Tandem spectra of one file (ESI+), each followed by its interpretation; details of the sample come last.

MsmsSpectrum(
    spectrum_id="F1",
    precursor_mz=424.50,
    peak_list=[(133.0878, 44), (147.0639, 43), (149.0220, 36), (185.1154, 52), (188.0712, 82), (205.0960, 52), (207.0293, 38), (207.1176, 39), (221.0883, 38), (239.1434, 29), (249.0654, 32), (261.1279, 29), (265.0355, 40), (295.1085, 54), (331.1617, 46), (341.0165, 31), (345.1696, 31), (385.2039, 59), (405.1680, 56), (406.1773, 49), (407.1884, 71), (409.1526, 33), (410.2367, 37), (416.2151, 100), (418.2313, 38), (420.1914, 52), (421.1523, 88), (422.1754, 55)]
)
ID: Reads as siloxane background ion. A better scan would help confirm this. (p = 0.93). It comes off at 391 s.

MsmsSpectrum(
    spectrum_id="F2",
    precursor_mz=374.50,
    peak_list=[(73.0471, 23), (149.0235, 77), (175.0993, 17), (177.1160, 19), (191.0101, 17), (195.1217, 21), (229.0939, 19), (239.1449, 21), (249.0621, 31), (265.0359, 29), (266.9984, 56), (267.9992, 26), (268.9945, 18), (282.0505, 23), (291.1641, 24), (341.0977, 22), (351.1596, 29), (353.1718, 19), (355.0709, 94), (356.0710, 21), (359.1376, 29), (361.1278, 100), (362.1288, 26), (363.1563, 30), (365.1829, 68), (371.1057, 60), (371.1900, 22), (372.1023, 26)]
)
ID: Reads as siloxane background ion. A better scan would help confirm this. (p = 0.93). It comes off at 392 s.

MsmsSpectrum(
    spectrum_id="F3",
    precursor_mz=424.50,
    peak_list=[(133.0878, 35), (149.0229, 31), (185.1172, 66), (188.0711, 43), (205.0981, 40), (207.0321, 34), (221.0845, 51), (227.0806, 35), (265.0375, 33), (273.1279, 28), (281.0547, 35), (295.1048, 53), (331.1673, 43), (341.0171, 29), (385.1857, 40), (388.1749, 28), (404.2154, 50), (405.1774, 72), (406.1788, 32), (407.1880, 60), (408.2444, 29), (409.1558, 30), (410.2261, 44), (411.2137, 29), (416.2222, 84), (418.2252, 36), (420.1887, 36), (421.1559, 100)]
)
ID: Reads as siloxane background ion. A better scan would help confirm this. (p = 0.93). It comes off at 392 s.

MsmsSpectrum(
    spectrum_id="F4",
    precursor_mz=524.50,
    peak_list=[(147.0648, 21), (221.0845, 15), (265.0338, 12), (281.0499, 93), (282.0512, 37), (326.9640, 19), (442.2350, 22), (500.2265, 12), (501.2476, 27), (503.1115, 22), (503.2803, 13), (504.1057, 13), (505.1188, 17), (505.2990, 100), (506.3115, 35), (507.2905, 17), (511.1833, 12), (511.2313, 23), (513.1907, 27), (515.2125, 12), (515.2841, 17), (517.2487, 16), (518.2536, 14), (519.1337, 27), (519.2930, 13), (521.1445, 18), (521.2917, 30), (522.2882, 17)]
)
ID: Reads as siloxane background ion. A better scan would help confirm this. (p = 0.93). It comes off at 392 s.

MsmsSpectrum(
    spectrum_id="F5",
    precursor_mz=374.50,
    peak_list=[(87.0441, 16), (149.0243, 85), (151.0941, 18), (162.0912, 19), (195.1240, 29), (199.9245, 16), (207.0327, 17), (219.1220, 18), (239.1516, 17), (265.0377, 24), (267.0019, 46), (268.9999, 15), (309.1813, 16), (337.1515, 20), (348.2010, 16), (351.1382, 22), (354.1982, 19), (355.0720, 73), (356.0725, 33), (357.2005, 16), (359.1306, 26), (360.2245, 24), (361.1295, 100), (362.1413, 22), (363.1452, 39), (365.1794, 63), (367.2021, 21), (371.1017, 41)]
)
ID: Reads as siloxane background ion. A better scan would help confirm this. (p = 0.93). It comes off at 392 s.

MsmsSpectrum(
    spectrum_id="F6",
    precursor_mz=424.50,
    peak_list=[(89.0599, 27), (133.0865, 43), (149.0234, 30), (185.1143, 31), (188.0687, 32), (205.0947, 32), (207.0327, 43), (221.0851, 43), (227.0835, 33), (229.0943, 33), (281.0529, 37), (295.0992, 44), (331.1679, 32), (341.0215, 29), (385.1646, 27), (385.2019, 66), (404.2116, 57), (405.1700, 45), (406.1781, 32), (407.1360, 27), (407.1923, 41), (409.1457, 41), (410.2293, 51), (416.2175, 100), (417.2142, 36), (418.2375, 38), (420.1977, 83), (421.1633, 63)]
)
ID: Reads as siloxane background ion. A better scan would help confirm this. (p = 0.93). It comes off at 392 s.

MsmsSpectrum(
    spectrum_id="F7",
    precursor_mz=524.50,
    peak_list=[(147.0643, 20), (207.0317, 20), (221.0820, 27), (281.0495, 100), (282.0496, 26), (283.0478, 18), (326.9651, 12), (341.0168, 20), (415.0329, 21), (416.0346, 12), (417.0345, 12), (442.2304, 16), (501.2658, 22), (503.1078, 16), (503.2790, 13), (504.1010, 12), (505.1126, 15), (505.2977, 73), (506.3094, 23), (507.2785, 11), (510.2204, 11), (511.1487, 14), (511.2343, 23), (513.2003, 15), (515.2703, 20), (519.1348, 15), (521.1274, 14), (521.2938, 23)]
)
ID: Reads as siloxane background ion. A better scan would help confirm this. (p = 0.93). It comes off at 392 s.

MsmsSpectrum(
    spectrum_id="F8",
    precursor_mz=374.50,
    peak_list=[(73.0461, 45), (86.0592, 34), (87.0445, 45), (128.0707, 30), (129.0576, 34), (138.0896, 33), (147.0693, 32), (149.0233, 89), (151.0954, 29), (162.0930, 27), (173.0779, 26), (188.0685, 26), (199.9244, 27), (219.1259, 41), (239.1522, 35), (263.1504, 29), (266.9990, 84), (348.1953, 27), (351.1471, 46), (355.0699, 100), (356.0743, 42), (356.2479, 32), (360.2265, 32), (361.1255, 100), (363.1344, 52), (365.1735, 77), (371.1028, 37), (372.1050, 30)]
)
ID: Reads as siloxane background ion. A better scan would help confirm this. (p = 0.93). It comes off at 393 s.

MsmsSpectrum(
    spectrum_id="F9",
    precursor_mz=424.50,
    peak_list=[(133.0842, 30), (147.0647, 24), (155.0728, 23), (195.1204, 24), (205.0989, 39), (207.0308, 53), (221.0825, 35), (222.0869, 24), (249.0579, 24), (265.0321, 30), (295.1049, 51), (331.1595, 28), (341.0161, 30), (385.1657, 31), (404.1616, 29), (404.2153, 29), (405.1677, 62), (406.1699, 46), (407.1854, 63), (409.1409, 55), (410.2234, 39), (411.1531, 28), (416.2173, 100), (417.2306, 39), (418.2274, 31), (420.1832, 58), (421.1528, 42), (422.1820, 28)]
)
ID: Reads as siloxane background ion. A better scan would help confirm this. (p = 0.93). It comes off at 393 s.

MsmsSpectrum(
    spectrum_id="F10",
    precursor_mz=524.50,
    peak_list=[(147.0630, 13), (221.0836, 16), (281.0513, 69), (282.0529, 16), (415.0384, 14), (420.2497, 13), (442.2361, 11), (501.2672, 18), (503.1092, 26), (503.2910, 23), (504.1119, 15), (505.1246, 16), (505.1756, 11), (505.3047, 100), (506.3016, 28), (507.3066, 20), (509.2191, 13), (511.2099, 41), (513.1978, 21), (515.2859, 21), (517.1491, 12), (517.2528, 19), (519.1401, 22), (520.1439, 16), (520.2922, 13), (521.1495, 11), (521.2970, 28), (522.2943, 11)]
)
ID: Reads as siloxane background ion. A better scan would help confirm this. (p = 0.93). It comes off at 393 s.

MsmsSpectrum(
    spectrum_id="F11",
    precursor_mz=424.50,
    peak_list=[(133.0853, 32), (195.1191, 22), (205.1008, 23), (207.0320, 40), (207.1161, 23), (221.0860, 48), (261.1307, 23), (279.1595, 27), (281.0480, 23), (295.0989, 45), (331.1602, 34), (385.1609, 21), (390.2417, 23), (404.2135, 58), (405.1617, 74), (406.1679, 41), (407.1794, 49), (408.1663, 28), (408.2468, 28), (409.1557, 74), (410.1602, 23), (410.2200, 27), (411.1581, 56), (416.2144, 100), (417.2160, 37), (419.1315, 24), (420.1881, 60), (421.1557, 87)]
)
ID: Reads as siloxane background ion. A better scan would help confirm this. (p = 0.93). It comes off at 394 s.

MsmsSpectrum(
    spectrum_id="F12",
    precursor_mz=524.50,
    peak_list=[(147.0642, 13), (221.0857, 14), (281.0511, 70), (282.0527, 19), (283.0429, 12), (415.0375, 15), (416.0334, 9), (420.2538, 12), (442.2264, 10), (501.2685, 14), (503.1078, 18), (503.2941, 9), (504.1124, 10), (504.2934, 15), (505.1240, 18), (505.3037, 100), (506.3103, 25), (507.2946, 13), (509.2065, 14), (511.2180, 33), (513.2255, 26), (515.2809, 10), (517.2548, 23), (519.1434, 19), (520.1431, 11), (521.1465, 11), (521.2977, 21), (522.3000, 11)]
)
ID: Reads as siloxane background ion. A better scan would help confirm this. (p = 0.93). It comes off at 394 s.

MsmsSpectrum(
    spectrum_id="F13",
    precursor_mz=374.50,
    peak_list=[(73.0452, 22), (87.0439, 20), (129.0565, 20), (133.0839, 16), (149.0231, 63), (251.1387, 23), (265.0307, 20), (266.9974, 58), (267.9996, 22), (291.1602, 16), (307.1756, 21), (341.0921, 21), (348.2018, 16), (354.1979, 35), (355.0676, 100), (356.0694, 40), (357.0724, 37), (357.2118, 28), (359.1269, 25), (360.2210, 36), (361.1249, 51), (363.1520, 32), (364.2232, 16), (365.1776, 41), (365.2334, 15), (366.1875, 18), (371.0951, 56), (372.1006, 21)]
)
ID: Reads as siloxane background ion. A better scan would help confirm this. (p = 0.93). It comes off at 394 s.

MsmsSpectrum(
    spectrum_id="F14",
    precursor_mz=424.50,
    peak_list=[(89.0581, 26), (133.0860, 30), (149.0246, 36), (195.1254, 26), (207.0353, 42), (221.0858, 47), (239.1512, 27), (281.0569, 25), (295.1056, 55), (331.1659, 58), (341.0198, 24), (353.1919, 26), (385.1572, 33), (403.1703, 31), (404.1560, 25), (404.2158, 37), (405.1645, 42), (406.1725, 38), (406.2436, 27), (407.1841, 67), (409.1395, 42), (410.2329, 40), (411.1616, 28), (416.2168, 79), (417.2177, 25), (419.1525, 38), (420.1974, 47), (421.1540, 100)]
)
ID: Reads as siloxane background ion. A better scan would help confirm this. (p = 0.93). It comes off at 394 s.

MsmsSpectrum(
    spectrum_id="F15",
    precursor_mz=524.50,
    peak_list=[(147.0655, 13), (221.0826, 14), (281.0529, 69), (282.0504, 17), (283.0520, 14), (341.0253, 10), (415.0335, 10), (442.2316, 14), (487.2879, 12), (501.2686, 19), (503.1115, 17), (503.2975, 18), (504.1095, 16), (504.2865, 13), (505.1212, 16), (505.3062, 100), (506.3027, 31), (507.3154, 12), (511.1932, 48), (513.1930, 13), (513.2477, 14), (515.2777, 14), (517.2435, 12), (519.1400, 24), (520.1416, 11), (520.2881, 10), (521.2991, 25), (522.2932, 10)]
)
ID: Reads as siloxane background ion. A better scan would help confirm this. (p = 0.93). It comes off at 394 s.

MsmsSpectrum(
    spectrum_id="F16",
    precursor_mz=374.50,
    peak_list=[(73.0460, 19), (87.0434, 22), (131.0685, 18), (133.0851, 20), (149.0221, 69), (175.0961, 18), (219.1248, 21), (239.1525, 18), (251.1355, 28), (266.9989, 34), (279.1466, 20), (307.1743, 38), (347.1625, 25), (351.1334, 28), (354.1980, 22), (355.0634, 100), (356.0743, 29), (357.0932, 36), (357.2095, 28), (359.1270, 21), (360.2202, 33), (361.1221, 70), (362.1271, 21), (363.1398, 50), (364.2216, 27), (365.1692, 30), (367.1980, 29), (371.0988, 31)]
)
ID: Reads as siloxane background ion. A better scan would help confirm this. (p = 0.93). It comes off at 395 s.

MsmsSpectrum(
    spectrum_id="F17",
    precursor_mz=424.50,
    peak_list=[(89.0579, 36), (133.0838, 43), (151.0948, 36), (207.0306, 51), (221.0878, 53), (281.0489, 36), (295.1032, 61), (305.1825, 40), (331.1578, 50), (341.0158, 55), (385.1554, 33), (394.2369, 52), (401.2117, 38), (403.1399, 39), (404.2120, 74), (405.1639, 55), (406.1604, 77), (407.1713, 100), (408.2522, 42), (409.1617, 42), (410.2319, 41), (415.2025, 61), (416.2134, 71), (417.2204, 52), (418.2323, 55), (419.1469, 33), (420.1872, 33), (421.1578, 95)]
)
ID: Reads as siloxane background ion. A better scan would help confirm this. (p = 0.93). It comes off at 395 s.

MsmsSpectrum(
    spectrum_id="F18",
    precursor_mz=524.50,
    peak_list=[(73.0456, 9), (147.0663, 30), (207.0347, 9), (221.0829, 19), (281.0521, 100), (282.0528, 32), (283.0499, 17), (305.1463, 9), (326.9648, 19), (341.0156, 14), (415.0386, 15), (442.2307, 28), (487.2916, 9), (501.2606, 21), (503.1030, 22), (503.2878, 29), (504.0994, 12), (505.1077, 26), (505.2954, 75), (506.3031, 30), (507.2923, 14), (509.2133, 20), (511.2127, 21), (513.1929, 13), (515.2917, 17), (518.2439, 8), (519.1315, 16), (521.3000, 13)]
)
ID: Reads as siloxane background ion. A better scan would help confirm this. (p = 0.93). It comes off at 395 s.

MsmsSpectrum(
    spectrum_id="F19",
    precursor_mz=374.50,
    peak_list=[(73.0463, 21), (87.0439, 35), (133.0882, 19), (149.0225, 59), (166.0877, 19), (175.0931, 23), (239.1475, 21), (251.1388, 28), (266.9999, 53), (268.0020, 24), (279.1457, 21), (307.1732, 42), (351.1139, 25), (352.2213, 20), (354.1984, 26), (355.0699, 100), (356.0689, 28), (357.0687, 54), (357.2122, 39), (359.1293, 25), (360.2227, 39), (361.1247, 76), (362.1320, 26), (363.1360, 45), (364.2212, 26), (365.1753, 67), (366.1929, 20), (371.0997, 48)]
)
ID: Reads as siloxane background ion. A better scan would help confirm this. (p = 0.93). It comes off at 396 s.

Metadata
Organism or sample type: Homo sapiens
Mass spectrometer: TripleTOF 5600+
This injection: material: serum; method: SWATH positive mode; clinical group: NASH with hepatocellular carcinoma
Study: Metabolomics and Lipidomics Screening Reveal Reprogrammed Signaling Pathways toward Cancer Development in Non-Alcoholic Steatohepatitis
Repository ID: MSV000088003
